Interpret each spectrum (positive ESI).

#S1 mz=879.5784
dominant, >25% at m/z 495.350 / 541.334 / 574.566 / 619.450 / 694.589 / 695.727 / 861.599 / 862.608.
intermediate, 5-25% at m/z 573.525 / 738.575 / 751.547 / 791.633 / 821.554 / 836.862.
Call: A weak lead: PS 42:7, C48H80NO10P, [M+NH4]+. Eluted at 39.1 min.

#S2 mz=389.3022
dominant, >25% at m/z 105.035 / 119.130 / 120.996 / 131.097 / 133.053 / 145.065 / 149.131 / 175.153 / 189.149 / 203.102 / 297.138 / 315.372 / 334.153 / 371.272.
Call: The ion is C25H41O3+. This scan alone may not settle the call. Some main peaks are unassigned, so the spectrum may be mixed. Eluted at 39.3 min.

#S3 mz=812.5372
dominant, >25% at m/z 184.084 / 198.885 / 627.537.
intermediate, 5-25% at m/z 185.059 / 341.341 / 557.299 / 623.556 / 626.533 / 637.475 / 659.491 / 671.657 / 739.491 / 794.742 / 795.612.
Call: Ion formula probably C44H79NO10P+. Eluted at 39.4 min.

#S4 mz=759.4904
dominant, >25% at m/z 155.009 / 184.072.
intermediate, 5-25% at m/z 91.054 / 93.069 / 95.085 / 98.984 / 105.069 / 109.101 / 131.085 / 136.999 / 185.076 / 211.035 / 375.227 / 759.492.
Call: Small ions: 131.085 C10H11+, 109.101 C8H13+, 105.069 C8H9+, 95.085 C7H11+, 93.069 C7H9+, 91.054 C7H7+. No formula scored well. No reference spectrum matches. Eluted at 39.4 min.

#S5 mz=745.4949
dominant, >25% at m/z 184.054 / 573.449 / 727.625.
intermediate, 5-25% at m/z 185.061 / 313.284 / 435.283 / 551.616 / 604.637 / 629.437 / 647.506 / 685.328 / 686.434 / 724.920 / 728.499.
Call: Ion formula probably C40H74O10P+. This scan alone may not settle the call. Eluted at 39.7 min.

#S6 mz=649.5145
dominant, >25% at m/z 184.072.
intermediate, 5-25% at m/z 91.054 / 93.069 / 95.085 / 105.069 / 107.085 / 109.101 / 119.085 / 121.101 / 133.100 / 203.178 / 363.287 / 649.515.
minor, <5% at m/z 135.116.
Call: Formula candidates: C43H69O4+ (100% of fragment height). If right, neutral C43H68O4, [M+H]+. If C43H69O4+: assigned ions: 363.287 C23H39O3+, 203.178 C15H23+, 135.116 C10H15+, 133.100 C10H13+, 121.101 C9H13+, 119.085 C9H11+, 109.101 C8H13+, 107.085 C8H11+, 105.069 C8H9+, 95.085 C7H11+, 93.069 C7H9+, 91.054 C7H7+. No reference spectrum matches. Eluted at 39.9 min.

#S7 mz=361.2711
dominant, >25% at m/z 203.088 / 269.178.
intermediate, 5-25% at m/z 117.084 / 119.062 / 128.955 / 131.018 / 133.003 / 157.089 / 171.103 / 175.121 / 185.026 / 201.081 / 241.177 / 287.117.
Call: Ion formula probably C23H37O3+. This scan alone may not settle the call. Some main peaks are unassigned, so the spectrum may be mixed. Eluted at 39.9 min.

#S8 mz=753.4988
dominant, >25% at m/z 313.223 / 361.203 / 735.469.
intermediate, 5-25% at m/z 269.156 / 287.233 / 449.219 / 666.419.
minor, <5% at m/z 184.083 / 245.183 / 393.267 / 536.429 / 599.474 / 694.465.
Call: Ion formula probably C42H74O9P+. Another ion of the same compound would help confirm this. Eluted at 39.9 min.

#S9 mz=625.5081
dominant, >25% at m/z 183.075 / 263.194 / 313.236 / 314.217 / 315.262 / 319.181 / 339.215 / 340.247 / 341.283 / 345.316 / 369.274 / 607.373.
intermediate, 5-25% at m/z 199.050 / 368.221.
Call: No formula scored well. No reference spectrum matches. Eluted at 40.1 min.

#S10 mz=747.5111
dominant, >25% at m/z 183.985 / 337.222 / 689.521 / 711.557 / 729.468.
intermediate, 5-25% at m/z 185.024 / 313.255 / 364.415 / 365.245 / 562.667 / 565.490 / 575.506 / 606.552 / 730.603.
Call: Ion formula probably C40H76O10P+. Another ion of the same compound would help confirm this. Eluted at 40.4 min.

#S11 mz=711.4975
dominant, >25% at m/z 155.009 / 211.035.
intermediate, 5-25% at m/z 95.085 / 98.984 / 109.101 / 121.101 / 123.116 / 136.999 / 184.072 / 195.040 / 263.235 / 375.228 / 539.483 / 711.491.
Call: Small ions: 123.116 C9H15+, 121.101 C9H13+, 109.101 C8H13+, 95.085 C7H11+. Formula candidates: C38H72NaO10+ (96% of fragment height). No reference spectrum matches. Eluted at 40.7 min.

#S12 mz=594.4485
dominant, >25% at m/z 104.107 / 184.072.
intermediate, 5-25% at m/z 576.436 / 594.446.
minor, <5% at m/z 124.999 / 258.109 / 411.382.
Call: Formula candidates: C38H60NO4+ (87% of fragment height). If right, neutral C38H59NO4, [M+H]+. If C38H60NO4+: fragment formulas: 576.436 C38H58NO3+, 104.107 C5H14NO+. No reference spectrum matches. Eluted at 40.7 min.

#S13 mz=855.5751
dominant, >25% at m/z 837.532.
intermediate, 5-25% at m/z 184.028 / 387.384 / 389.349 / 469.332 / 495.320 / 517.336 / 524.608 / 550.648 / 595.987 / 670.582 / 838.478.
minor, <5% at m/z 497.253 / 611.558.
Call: Ion formula probably C46H84N2O10P+. Another ion of the same compound would help confirm this. Some main peaks are unassigned, so the spectrum may be mixed. Eluted at 40.8 min.

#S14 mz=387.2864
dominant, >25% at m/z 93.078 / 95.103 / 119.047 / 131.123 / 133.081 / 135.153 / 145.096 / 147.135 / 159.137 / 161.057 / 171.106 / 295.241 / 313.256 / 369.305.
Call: Ion formula probably C25H39O3+. Some main peaks are unassigned, so the spectrum may be mixed. Eluted at 40.9 min.

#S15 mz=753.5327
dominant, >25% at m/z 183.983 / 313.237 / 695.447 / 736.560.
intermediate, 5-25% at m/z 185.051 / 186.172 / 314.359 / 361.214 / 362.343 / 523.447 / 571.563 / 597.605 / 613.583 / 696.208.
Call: Ion formula probably C38H78N2O10P+. This scan alone may not settle the call. Eluted at 41.0 min.

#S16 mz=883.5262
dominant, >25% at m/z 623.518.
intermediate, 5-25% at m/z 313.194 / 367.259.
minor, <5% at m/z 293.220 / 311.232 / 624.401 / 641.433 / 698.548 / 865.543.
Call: Ion formula probably C47H80O13P+. This scan alone may not settle the call. Eluted at 41.0 min.

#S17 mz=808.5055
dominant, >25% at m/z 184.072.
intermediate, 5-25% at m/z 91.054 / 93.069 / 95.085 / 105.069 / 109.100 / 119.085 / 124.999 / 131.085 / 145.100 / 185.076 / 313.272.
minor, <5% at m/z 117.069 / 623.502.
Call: Likely formula C44H74NO10P ([M+H]+, ion C44H75NO10P+). Class: Glycerophospholipids. Confidence 0.92. Eluted at 41.0 min.
Fragment ions: m/z 91.054 C7H7+; m/z 93.069 C7H9+; m/z 95.085 C7H11+; m/z 105.069 C8H9+; m/z 109.100 C8H13+; m/z 117.069 C9H9+; m/z 119.085 C9H11+; m/z 124.999 C2H6O4P+; m/z 131.085 C10H11+; m/z 145.100 C11H13+; m/z 184.072 C5H15NO4P+; m/z 313.272 C19H37O3+; m/z 623.502 C41H67O4+

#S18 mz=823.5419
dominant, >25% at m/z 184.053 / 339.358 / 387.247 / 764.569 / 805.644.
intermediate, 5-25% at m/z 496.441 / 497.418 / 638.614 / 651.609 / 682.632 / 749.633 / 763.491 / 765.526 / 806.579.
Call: Ion formula probably C46H80O10P+. Another ion of the same compound would help confirm this. Some main peaks are unassigned, so the spectrum may be mixed. Eluted at 41.3 min.

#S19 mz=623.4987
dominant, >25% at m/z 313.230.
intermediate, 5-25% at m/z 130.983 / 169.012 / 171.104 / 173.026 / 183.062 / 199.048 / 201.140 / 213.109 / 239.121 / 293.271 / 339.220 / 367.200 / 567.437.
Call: The ion is C41H67O4+. This scan alone may not settle the call. Some main peaks are unassigned, so the spectrum may be mixed. Eluted at 41.5 min.

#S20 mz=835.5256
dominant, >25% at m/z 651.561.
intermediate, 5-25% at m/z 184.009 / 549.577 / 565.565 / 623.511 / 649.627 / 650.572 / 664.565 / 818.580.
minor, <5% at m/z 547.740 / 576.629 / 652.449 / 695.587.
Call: Ion formula probably C48H76NaO10+. This scan alone may not settle the call. Some main peaks are unassigned, so the spectrum may be mixed. Eluted at 42.1 min.

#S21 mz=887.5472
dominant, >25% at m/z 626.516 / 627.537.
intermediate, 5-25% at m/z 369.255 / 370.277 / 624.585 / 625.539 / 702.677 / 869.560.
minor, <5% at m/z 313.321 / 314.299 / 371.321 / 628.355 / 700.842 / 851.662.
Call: Ion formula probably C47H82O13P+. What was isolated is the M+2 isotope of that ion. Eluted at 42.2 min.

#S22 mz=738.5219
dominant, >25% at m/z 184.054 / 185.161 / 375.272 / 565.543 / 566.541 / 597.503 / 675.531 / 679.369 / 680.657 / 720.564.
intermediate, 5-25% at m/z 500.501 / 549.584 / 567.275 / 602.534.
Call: Ion formula probably C38H77NO10P+. Eluted at 42.3 min.

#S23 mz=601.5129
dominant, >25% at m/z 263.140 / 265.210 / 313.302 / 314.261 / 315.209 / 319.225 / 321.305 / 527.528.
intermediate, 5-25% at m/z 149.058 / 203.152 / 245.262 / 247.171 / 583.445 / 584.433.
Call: Ion formula probably C39H69O4+. This scan alone may not settle the call. Eluted at 42.7 min.

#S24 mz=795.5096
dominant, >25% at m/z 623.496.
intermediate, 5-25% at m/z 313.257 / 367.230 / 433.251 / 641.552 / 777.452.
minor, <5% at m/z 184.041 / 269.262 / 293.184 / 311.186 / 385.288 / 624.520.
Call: The ion is C44H76O10P+. This scan alone may not settle the call. Eluted at 42.8 min.

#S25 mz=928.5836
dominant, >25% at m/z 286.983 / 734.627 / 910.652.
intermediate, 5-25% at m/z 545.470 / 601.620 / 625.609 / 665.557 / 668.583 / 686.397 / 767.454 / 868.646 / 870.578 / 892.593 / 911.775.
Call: Ion formula probably C49H87NO13P+. Eluted at 43.2 min.

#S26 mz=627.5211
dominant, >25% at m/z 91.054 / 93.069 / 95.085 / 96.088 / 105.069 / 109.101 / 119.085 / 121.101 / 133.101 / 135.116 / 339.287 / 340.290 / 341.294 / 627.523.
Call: Small ions: 135.116 C10H15+, 133.101 C10H13+, 121.101 C9H13+, 119.085 C9H11+, 109.101 C8H13+, 105.069 C8H9+, 95.085 C7H11+, 93.069 C7H9+, 91.054 C7H7+. Commonly read as 91.054 (benzyl or tropylium), though other structures fit. No formula scored well. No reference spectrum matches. Eluted at 43.3 min.

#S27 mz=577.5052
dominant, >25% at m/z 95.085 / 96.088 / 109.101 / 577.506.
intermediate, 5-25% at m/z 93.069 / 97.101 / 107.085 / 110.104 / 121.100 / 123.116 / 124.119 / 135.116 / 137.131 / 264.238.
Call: Small ions: 137.131 C10H17+, 135.116 C10H15+, 123.116 C9H15+, 121.100 C9H13+, 109.101 C8H13+, 107.085 C8H11+, 97.101 C7H13+, 95.085 C7H11+, 93.069 C7H9+. No formula scored well. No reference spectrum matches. Eluted at 43.5 min.

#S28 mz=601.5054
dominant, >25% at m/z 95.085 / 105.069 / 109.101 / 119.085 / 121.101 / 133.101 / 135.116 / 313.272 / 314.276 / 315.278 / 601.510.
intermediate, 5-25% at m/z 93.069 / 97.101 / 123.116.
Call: Small ions: 135.116 C10H15+, 133.101 C10H13+, 123.116 C9H15+, 121.101 C9H13+, 119.085 C9H11+, 109.101 C8H13+, 105.069 C8H9+, 97.101 C7H13+, 95.085 C7H11+, 93.069 C7H9+. No formula scored well. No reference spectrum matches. Eluted at 43.7 min.

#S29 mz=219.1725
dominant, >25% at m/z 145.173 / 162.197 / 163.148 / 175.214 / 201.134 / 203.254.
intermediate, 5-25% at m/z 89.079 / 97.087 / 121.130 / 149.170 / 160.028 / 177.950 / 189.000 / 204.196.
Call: Precursor loses C2H2O3 to 145.173. Small ions: 163.148 C12H19+. No formula scored well. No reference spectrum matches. Eluted at 43.9 min.

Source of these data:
Organism or sample type: Mus musculus
Study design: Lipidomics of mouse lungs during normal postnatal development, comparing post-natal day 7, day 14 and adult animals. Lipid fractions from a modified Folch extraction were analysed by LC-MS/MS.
Strain: C57BL/6J
Method: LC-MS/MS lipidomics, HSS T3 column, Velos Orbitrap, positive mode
Material: lung
Dataset: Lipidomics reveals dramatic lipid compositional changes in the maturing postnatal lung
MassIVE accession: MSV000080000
